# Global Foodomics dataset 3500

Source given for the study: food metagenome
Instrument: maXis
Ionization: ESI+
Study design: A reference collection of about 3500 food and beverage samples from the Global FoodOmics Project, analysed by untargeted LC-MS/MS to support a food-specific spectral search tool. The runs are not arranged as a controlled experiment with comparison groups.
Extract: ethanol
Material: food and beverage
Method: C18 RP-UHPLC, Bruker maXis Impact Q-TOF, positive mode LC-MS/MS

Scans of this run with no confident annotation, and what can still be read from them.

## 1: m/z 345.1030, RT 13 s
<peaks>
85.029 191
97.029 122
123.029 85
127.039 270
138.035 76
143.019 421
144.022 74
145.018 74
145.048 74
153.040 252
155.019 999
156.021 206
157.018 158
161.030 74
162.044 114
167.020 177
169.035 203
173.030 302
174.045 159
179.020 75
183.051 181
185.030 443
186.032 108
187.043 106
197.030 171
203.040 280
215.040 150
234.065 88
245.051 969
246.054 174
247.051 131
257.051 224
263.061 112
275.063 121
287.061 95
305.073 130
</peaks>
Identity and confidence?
By mass alone: 127.039 C6H7O3+, 97.029 C5H5O2+. No confident formula. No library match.

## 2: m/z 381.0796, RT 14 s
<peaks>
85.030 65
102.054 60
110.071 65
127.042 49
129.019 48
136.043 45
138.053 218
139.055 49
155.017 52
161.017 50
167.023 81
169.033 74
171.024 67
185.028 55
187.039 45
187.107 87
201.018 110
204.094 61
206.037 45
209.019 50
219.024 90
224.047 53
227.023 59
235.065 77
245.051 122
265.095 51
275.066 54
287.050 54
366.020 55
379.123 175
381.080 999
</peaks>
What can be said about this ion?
Best ion formula, uncertain: C15H18NaO10+. A better scan would help confirm this.

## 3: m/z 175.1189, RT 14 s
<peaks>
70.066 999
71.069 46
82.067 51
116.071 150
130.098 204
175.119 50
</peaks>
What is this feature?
[M+H]+ of C6H14N4O2, probably Arginine, NC(N)=NCCCC(N)C(=O)O. Class: Carboxylic acids and derivatives. (p = 0.84).
Assigned peaks: 70.066 C4H8N+ | 116.071 C5H10NO2+ (*CCCC(N)C(=O)O) | 130.098 C5H12N3O+ | 175.119 precursor
Candidates for C6H14N4O2 [M+H]+, with the chance of each: Arginine, NC(N)=NCCCC(N)C(=O)O (0.84) | something else (0.16)

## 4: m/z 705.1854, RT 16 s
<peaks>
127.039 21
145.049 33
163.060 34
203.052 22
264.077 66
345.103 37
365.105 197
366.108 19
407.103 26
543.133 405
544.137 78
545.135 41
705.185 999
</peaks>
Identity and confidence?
Best ion formula, uncertain: C27H38NaO20+. (p = 0.59).
Assigned peaks: 127.039 C6H7O3+ | 145.049 C6H9O4+ | 163.060 C6H11O5+ | 264.077 C15H13NaO3+• | 345.103 C11H21O12+ | 407.103 C12H23O15+ | 543.133 C21H28NaO15+ | 705.185 precursor

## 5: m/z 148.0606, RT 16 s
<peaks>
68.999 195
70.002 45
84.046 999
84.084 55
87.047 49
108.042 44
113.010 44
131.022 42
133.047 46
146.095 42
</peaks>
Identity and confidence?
C5H10NO4+; most likely C5H9NO4 as [M+H]+. No structure assigned. A better scan would help confirm this. (p = 0.89).
Assigned peaks: 84.046 C4H6NO+
Candidates for C5H9NO4 [M+H]+, with the chance of each: glutamic acid, NC(CCC(=O)O)C(=O)O (0.48) | 4-Hydroxyglutamate semialdehyde, NC(CC(O)C=O)C(=O)O (0.06) | something else (0.46)

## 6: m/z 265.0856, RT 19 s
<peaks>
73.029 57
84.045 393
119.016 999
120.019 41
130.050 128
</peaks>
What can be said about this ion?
[M+H]+ of C9H16N2O5S, probably Glutamyl-S-methylcysteine, CSCC(NC(=O)CCC(N)C(=O)O)C(=O)O. Class: Carboxylic acids and derivatives. (p = 0.71).
Assigned peaks: 73.029 C3H5O2+ | 84.045 C4H6NO+ | 119.016 C4H7O2S+ (*C(CSC)C(=O)O) | 130.050 C5H8NO3+ (*C(=O)CCC(N)C(=O)O)
Candidates for C9H16N2O5S [M+H]+, with the chance of each: Glutamyl-S-methylcysteine, CSCC(NC(=O)CCC(N)C(=O)O)C(=O)O (0.71) | something else (0.29)

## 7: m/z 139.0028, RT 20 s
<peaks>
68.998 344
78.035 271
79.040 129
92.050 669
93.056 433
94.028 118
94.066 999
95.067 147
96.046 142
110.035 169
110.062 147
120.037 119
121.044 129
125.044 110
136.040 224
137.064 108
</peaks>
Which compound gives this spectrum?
Ion formula C6H3O4+; adduct and structure open. A better scan would help confirm this. Much of the strong signal is not assigned to this ion.

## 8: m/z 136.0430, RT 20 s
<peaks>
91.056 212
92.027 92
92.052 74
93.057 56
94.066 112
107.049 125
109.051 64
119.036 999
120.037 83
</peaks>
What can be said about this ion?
No confident formula. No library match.

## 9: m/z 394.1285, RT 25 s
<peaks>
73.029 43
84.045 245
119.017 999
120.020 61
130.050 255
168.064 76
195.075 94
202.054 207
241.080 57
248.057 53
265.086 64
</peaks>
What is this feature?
[M+H]+ of C14H23N3O8S, probably CSCC(NC(=O)CCC(NC(=O)CCC(N)C(=O)O)C(=O)O)C(=O)O. (p = 0.76).
Assigned peaks: 73.029 C3H5O2+ | 84.045 C4H6NO+ | 119.017 C4H7O2S+ (*C(CSC)C(=O)O) | 130.050 C5H8NO3+ (*C(=O)CCC(N)C(=O)O) | 202.054 C8H12NO3S+ | 265.086 C9H17N2O5S+ (*NC(CCC(=O)NC(CSC)C(=O)O)C(=O)O)
Candidates for C14H23N3O8S [M+H]+, with the chance of each: CSCC(NC(=O)CCC(NC(=O)CCC(N)C(=O)O)C(=O)O)C(=O)O (0.76) | something else (0.24)

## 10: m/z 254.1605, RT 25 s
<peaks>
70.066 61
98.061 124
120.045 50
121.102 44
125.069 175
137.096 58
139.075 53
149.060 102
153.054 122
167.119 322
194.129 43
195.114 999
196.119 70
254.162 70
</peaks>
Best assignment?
[M+H]+ of C11H19N5O2; a weak lead is Verpacamide A, NC(N)=NCCCC1NC(=O)C2CCCN2C1=O or something close to it. (p = 0.64).
Assigned peaks: 70.066 C4H8N+ | 98.061 C5H8NO+ | 120.045 C7H6NO+ | 153.054 C6H7N3O2+• | 167.119 C9H15N2O+ | 194.129 C10H16N3O+ | 254.162 precursor
Candidates for C11H19N5O2 [M+H]+, with the chance of each: Verpacamide A, NC(N)=NCCCC1NC(=O)C2CCCN2C1=O (0.64) | something else (0.36)

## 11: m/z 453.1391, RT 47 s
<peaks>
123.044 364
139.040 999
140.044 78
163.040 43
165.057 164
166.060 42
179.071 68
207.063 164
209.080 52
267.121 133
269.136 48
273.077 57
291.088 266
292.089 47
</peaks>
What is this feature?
[M+H]+ of C21H24O11; a weak lead is Catechin 7-O-glucopyranoside, OCC1OC(Oc2cc(O)c3c(c2)OC(c2ccc(O)c(O)c2)C(O)C3)C(O)C(O)C1O or something close to it. (p = 0.52).
Assigned peaks: 139.040 C7H7O3+ | 163.040 C9H7O3+ | 273.077 C15H13O5+ | 291.088 C15H15O6+
Candidates for C21H24O11 [M+H]+, with the chance of each: Catechin 7-O-glucopyranoside, OCC1OC(Oc2cc(O)c3c(c2)OC(c2ccc(O)c(O)c2)C(O)C3)C(O)C(O)C1O (0.31) | Catechin-5-O-glucoside, OCC1OC(Oc2cc(O)cc3c2CC(O)C(c2ccc(O)c(O)c2)O3)C(O)C(O)C1O (0.17) | Catechin 4'-O-glucopyranoside, OCC1OC(Oc2ccc(C3Oc4cc(O)cc(O)c4CC3O)cc2O)C(O)C(O)C1O (0.07) | Catechin 3'-glucoside, OCC1OC(Oc2cc(C3Oc4cc(O)cc(O)c4CC3O)ccc2O)C(O)C(O)C1O (0.05) | something else (0.40)

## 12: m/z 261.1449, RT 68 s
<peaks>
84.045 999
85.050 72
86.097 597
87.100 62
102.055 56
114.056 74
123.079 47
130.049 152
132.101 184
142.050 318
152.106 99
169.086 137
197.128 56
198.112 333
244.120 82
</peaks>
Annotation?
C11H21N2O5+; most likely C11H20N2O5 as [M+H]+. No structure assigned. A better scan would help confirm this. (p = 0.85).
Assigned peaks: 84.045 C4H6NO+ | 86.097 C5H12N+ | 102.055 C4H8NO2+ | 114.056 C5H8NO2+ | 130.049 C5H8NO3+ | 142.050 C6H8NO3+ | 169.086 C9H13O3+
Candidates for C11H20N2O5 [M+H]+, with the chance of each: Glu-Leu, CC(C)CC(NC(=O)C(N)CCC(=O)O)C(=O)O (0.40) | glutamylisoleucine, CCC(C)C(NC(=O)C(N)CCC(=O)O)C(=O)O (0.03) | something else (0.57)

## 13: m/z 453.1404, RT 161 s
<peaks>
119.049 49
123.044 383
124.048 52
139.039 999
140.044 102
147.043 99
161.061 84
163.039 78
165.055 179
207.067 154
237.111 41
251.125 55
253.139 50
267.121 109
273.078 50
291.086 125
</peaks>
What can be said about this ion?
[M+H]+ of C21H24O11; a weak lead is Catechin 7-O-glucopyranoside, OCC1OC(Oc2cc(O)c3c(c2)OC(c2ccc(O)c(O)c2)C(O)C3)C(O)C(O)C1O or something close to it. Class: Flavonoids. (p = 0.52).
Assigned peaks: 119.049 C8H7O+ | 139.039 C7H7O3+ | 161.061 C10H9O2+ | 163.039 C9H7O3+ | 165.055 C9H9O3+ | 291.086 C15H15O6+
Candidates for C21H24O11 [M+H]+, with the chance of each: Catechin 7-O-glucopyranoside, OCC1OC(Oc2cc(O)c3c(c2)OC(c2ccc(O)c(O)c2)C(O)C3)C(O)C(O)C1O (0.34) | Catechin-5-O-glucoside, OCC1OC(Oc2cc(O)cc3c2CC(O)C(c2ccc(O)c(O)c2)O3)C(O)C(O)C1O (0.17) | Catechin 4'-O-glucopyranoside, OCC1OC(Oc2ccc(C3Oc4cc(O)cc(O)c4CC3O)cc2O)C(O)C(O)C1O (0.07) | Catechin 3'-glucoside, OCC1OC(Oc2cc(C3Oc4cc(O)cc(O)c4CC3O)ccc2O)C(O)C(O)C1O (0.05) | something else (0.37)

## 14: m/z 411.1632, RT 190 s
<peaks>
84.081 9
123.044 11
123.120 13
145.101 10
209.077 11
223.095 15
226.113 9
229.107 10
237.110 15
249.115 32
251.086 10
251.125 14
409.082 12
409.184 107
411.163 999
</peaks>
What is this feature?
Ion formula C18H28NaO9+; adduct and structure open. A better scan would help confirm this.

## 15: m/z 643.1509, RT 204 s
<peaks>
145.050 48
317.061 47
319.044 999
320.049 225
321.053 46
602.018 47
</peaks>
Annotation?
Ion formula C27H31O18+; adduct and structure open.

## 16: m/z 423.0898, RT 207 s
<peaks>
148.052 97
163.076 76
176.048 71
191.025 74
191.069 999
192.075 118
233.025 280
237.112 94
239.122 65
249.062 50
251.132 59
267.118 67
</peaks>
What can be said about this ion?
C17H20NaO11+; most likely C17H20O11 as [M+Na]+. No structure assigned. A better scan would help confirm this. (p = 0.86).
Assigned peaks: 163.076 C10H11O2+ | 191.069 C9H12NaO3+ | 249.062 C9H13O8+
Candidates for C17H20O11 [M+Na]+, with the chance of each: COc1cc(C=CC(=O)OC(C(=O)O)C(O)C(OC)C(O)C(=O)O)ccc1O (0.11) | something else (0.89)
